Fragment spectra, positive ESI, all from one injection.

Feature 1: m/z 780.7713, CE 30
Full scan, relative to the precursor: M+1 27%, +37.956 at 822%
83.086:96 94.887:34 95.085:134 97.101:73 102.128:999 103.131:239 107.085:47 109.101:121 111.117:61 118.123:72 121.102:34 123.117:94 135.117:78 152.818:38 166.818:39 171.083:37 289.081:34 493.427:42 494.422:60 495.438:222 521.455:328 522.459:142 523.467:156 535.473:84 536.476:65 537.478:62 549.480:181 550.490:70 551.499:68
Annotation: Ion formula probably C50H100NO4+. What was isolated is the M+2 isotope of that ion. Observed at 1224 s.

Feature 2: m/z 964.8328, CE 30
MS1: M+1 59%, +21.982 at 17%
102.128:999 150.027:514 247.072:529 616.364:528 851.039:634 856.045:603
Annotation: Ion formula probably C62H110NO6+. This scan alone may not settle the call. Much of the strong signal is not assigned to this ion. Observed at 1225 s.

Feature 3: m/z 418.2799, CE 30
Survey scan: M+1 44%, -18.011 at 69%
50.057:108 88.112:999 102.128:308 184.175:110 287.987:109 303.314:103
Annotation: Ion formula probably C21H40NO7+. This scan alone may not settle the call. (p = 0.76). Observed at 1225 s.

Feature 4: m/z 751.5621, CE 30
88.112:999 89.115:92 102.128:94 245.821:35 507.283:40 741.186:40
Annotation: Fragments with one fitting formula: 102.128 C6H16N+, 88.112 C5H14N+. The spectrum may be mixed. Observed at 1225 s.

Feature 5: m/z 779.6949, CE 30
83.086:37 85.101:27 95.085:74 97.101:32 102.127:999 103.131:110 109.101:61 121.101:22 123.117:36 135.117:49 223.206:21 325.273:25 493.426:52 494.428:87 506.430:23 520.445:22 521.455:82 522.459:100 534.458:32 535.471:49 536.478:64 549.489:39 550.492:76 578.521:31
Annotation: Composition C48H92NO6+; not identified further. Likely class: Glycerolipids. What was isolated is the M+1 isotope of that ion. (p = 0.95) The spectrum may be mixed. Observed at 1226 s.

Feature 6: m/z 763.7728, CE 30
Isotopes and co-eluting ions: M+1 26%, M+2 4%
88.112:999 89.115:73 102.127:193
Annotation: Ion formula probably C50H100NO3+. What was isolated is the M+1 isotope of that ion. (p = 0.83). Observed at 1226 s.

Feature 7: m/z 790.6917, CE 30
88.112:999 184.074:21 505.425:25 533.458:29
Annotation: Ion formula probably C49H92NO6+. Likely class: Glycerolipids. (p = 0.81) The spectrum may be mixed. Observed at 1226 s.

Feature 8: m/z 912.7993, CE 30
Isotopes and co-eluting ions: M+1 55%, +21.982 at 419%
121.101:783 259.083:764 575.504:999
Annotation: Ion formula probably C58H106NO6+. This scan alone may not settle the call. (p = 0.71). Observed at 1226 s.

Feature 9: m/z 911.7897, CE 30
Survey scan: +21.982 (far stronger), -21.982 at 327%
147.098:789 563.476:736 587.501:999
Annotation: Ion formula probably C58H104NO6+. What was isolated is the M+1 isotope of that ion. Observed at 1226 s.

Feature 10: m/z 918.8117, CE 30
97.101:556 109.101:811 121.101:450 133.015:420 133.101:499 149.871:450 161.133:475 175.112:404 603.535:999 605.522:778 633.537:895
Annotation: Composition C57H108NO7+; not identified further. Likely class: Glycerolipids. This scan alone may not settle the call. (p = 0.96) The spectrum may be mixed. Observed at 1226 s.

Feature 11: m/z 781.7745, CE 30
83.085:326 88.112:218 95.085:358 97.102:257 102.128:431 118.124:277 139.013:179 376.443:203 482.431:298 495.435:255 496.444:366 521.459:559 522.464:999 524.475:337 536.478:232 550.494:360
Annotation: Fragments with one fitting formula: 139.013 C5H3N2O3+, 102.128 C6H16N+, 95.085 C7H11+, 88.112 C5H14N+, 83.085 C6H11+. The spectrum may be mixed. Observed at 1226 s.

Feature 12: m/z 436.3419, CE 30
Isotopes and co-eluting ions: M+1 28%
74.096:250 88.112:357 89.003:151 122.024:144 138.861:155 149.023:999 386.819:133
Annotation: Assigned ions: 149.023 C8H5O3+, 122.024 C6H4NO2+, 88.112 C5H14N+, 74.096 C4H12N+. Ion formula probably C26H46NO4+. (p = 0.80). Observed at 1227 s.

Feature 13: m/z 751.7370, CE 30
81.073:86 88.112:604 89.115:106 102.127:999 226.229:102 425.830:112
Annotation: Ion formula probably C48H96NO4+. What was isolated is the M+1 isotope of that ion. (p = 0.80). Observed at 1227 s.

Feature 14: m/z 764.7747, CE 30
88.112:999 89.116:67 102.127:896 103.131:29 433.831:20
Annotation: Fragments with one fitting formula: 102.127 C6H16N+, 88.112 C5H14N+. The spectrum may be mixed. Observed at 1228 s.

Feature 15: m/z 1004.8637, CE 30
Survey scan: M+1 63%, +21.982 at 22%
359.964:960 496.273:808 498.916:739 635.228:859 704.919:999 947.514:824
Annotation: Ion formula probably C65H114NO6+. This scan alone may not settle the call. Much of the strong signal is not assigned to this ion. Observed at 1228 s.

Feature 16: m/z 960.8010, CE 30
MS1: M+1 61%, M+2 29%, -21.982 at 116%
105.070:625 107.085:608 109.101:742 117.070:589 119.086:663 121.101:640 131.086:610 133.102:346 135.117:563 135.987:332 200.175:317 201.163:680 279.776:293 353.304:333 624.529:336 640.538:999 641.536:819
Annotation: Composition C62H106NO6+; not identified further. Likely class: Glycerolipids. (p = 0.94). Observed at 1229 s.

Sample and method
Organism or sample type: Caenorhabditis elegans
MS platform: Thermo Orbitrap ID-X Tribrid
Study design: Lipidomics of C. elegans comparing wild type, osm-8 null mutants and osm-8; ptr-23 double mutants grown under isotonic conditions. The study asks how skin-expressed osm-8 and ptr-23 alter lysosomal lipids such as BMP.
Sample metadata: method: positive mode lipidomics, C18; genotype: osm-8(dr170) ptr-23(dr180) double mutant; time: day 1 adult; material: whole worms (day 1 adults); medium: NGM plates with OP50, 51 mM NaCl
Study: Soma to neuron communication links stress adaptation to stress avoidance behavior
